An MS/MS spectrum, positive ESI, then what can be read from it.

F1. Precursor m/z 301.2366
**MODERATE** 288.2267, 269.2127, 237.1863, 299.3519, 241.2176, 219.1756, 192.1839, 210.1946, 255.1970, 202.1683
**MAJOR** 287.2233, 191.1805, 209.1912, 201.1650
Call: Ion C17H33O4+, likely [M+H]+ of C17H32O4; structure open. RT 896 s.

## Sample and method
Source given for the study: environmental samples
Preparation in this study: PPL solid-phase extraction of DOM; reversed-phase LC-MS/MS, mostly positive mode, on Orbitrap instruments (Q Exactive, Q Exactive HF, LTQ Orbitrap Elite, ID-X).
Sample: method: laboratory 23; extract: PPL solid-phase extraction; material: algae extract 5% in marine DOM
Title: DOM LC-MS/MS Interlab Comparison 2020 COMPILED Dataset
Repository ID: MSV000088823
